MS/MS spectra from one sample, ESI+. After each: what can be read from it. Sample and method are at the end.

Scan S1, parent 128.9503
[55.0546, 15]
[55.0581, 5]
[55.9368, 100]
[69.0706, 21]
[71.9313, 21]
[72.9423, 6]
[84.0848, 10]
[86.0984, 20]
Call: Reads as inorganic or metal-containing ion. RT 492 s.

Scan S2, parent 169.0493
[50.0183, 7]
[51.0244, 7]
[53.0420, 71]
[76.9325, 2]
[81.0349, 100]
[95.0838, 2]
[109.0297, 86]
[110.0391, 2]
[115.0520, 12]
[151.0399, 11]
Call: Precursor loses H2O to 151.0399, C2H4O2 to 109.0297. Small ions: 109.0297 C6H5O2+. RT 492 s.

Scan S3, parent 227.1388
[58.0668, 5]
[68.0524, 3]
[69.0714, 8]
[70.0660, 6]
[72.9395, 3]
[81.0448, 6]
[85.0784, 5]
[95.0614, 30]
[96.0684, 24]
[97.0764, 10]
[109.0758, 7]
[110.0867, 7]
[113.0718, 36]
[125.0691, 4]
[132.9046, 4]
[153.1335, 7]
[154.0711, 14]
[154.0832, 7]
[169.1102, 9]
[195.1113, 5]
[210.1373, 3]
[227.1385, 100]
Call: Tentative composition C11H19N2O3+. This spectrum alone may not be enough to confirm it. RT 493 s.
Fragment ions: 70.0660: C4H8N+; 81.0448: C4H5N2+; 95.0614: C5H7N2+; 97.0764: C5H9N2+; 109.0758: C6H9N2+; 113.0718: C5H9N2O+; 227.1385: C11H19N2O3+ precursor
Structure candidates for C11H18N2O3 [M+H]+, most likely first: 0.06 CCC(C)C1NC(=O)C2C(O)CCN2C1=O; 0.03 CCC(C)C1NC(=O)C2CCC(O)N2C1=O; 0.03 cyclo(2-Hydroxy-Pro-Leu), CC(C)CC1NC(=O)C2(O)CCCN2C1=O; 0.03 Staphyloamide A, CCC(C)C1NC(=O)C2(O)CCCN2C1=O; 0.85 something else

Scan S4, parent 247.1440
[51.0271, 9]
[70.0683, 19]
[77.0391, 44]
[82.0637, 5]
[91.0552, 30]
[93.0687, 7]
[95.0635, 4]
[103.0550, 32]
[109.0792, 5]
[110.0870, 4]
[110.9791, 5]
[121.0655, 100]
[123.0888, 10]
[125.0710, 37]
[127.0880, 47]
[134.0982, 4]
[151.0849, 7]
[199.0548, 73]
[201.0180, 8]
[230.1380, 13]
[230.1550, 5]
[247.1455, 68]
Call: Small ions: 121.0655 C8H9O+, 103.0550 C8H7+, 91.0552 C7H7+, 77.0391 C6H5+. RT 493 s.

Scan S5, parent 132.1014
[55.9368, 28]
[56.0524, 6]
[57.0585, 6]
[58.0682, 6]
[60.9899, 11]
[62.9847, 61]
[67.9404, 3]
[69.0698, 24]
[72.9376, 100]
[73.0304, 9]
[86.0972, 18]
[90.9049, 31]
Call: Ion C6H14NO2+, likely [M+H]+ of C6H13NO2; structure open. Some main peaks are unassigned, so the spectrum may be mixed. RT 494 s.

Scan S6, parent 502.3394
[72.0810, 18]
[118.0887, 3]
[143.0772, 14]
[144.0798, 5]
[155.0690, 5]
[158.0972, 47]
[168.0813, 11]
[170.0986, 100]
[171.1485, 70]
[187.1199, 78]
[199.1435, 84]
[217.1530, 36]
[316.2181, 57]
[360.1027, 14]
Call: Small ions: 158.0972 C11H12N+, 72.0810 C4H10N+. RT 499 s.

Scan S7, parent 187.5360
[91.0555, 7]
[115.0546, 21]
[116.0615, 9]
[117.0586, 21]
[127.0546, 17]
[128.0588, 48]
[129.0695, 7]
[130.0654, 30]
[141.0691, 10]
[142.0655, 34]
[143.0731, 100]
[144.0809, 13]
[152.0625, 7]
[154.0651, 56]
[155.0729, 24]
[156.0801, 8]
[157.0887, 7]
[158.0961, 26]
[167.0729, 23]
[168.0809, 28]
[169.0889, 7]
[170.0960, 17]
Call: No confident match or formula. RT 501 s.

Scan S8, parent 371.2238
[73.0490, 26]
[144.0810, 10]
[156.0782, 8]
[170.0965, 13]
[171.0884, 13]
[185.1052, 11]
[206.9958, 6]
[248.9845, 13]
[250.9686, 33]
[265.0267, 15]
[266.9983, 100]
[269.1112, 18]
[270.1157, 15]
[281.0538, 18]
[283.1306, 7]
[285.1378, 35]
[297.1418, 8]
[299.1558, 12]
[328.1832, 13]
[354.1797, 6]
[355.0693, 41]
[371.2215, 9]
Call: Small ions: 170.0965 C12H12N+, 144.0810 C10H10N+. RT 505 s.

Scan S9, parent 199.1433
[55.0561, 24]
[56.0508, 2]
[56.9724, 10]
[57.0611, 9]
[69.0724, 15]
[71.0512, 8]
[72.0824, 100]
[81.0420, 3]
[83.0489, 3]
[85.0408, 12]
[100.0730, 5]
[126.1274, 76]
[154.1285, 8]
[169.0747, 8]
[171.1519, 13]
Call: The ion is C10H19N2O2+. A better scan would help confirm this. Some main peaks are unassigned, so the spectrum may be mixed. RT 506 s.

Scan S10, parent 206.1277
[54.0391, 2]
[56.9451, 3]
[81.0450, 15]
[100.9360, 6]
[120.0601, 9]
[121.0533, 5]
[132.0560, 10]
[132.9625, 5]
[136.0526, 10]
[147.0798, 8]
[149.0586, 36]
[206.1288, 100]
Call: Ion C11H16N3O+, likely [M+H]+ of C11H15N3O; structure open. RT 511 s.
Fragment ions: 81.0450: C4H5N2+; 121.0533: C7H7NO+•; 132.0560: C7H6N3+ loss of C4H10O; 147.0798: C10H11O+ loss of CH5N3; 149.0586: C7H7N3O+•; 206.1288: C11H16N3O+ precursor

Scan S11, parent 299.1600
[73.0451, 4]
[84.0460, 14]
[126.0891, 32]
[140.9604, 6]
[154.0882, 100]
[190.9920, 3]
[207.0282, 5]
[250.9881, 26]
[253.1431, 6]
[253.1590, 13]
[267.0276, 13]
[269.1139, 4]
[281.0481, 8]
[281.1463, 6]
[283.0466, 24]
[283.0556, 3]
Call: The ion is C14H23N2O5+. A better scan would help confirm this. Some main peaks are unassigned, so the spectrum may be mixed. RT 513 s.

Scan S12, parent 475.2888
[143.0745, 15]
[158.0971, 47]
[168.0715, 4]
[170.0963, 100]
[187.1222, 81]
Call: Small ions: 170.0963 C12H12N+, 158.0971 C11H12N+. RT 513 s.

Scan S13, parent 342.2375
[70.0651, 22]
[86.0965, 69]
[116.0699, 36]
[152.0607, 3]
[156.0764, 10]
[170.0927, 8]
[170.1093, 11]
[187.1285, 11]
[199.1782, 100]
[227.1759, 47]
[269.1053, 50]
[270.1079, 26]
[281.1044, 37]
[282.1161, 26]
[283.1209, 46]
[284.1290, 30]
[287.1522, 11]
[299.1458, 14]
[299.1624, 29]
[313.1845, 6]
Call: Tentative composition C17H32N3O4+. RT 515 s.

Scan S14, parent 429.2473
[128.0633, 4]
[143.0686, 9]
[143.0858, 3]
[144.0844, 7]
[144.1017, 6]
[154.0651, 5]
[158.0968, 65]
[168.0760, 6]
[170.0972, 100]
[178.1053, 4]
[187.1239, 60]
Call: Small ions: 170.0972 C12H12N+, 158.0968 C11H12N+. RT 517 s.

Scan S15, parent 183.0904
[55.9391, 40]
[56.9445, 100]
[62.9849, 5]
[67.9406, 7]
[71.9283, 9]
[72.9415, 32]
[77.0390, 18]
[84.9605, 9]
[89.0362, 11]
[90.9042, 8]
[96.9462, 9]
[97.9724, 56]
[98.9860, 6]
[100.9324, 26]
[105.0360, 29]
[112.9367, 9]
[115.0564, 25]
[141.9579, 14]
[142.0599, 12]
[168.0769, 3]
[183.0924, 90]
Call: Tentative composition C12H11N2+. This spectrum alone may not be enough to confirm it. Some main peaks are unassigned, so the spectrum may be mixed. RT 519 s.

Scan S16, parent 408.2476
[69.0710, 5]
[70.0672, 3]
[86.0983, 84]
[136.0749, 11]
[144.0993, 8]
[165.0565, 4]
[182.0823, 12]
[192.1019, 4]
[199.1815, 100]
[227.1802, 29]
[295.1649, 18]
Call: [M+H]+ of C21H33N3O5; a weak lead is Ile-Ile-Tyr, CCC(C)C(N)C(=O)NC(C(=O)NC(Cc1ccc(O)cc1)C(=O)O)C(C)CC or something close to it. RT 522 s.
Fragment ions: 69.0710: C5H9+; 136.0749: C8H10NO+; 182.0823: C9H12NO3+; 192.1019: C11H14NO2+; 199.1815: C11H23N2O+; 227.1802: C17H23+; 295.1649: C15H23N2O4+
Structure candidates for C21H33N3O5 [M+H]+, most likely first: 0.09 Ile-Ile-Tyr, CCC(C)C(N)C(=O)NC(C(=O)NC(Cc1ccc(O)cc1)C(=O)O)C(C)CC; 0.08 Ile-Leu-Tyr, CCC(C)C(N)C(=O)NC(CC(C)C)C(=O)NC(Cc1ccc(O)cc1)C(=O)O; 0.06 Leu-Leu-Tyr, CC(C)CC(N)C(=O)NC(CC(C)C)C(=O)NC(Cc1ccc(O)cc1)C(=O)O; 0.06 Leu-Ile-Tyr, CCC(C)C(NC(=O)C(N)CC(C)C)C(=O)NC(Cc1ccc(O)cc1)C(=O)O; 0.71 something else

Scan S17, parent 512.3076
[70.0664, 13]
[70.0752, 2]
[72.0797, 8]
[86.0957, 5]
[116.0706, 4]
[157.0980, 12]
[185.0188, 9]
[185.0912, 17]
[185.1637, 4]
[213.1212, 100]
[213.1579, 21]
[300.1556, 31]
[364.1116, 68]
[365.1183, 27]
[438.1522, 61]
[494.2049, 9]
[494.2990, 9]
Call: Small ions: 86.0957 C5H12N+, 72.0797 C4H10N+. RT 523 s.

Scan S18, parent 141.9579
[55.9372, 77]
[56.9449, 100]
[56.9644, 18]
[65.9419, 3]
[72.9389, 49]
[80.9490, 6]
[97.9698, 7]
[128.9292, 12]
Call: Reads as inorganic or metal-containing ion. RT 523 s.

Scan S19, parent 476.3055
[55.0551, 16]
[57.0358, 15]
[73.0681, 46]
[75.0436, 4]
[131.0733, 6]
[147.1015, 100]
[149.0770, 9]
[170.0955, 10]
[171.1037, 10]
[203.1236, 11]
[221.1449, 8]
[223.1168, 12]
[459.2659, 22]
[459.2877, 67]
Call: The ion is C20H46NO11+. A better scan would help confirm this. RT 524 s.

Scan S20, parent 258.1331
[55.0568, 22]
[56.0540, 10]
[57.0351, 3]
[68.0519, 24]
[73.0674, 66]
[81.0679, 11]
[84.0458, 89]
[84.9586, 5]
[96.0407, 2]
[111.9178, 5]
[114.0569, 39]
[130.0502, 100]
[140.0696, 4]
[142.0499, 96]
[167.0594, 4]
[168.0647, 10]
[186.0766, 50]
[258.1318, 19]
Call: Small ions: 142.0499 C6H8NO3+, 130.0502 C5H8NO3+. RT 525 s.

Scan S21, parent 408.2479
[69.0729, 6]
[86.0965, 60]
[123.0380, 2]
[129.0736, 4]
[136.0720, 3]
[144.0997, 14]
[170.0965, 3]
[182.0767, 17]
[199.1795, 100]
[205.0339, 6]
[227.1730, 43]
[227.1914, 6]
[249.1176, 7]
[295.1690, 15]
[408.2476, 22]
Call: [M+H]+ of C21H33N3O5; a weak lead is Ile-Ile-Tyr, CCC(C)C(N)C(=O)NC(C(=O)NC(Cc1ccc(O)cc1)C(=O)O)C(C)CC or something close to it. RT 525 s.
Fragment ions: 86.0965: C5H12N+; 182.0767: C4H12N3O5+; 199.1795: C11H23N2O+; 295.1690: C20H23O2+; 408.2476: C21H34N3O5+ precursor
Structure candidates for C21H33N3O5 [M+H]+, most likely first: 0.09 Ile-Ile-Tyr, CCC(C)C(N)C(=O)NC(C(=O)NC(Cc1ccc(O)cc1)C(=O)O)C(C)CC; 0.08 Ile-Leu-Tyr, CCC(C)C(N)C(=O)NC(CC(C)C)C(=O)NC(Cc1ccc(O)cc1)C(=O)O; 0.06 Leu-Leu-Tyr, CC(C)CC(N)C(=O)NC(CC(C)C)C(=O)NC(Cc1ccc(O)cc1)C(=O)O; 0.06 Leu-Ile-Tyr, CCC(C)C(NC(=O)C(N)CC(C)C)C(=O)NC(Cc1ccc(O)cc1)C(=O)O; 0.71 something else

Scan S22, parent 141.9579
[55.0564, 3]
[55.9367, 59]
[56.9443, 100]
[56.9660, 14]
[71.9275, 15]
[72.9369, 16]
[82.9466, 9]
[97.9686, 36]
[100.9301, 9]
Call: Reads as inorganic or metal-containing ion. RT 525 s.

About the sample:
Source given for the study: vinegar
Acquired on: Agilent 5977B,  TripleTOF5600
Sample metadata: material: commercial vinegar
Title: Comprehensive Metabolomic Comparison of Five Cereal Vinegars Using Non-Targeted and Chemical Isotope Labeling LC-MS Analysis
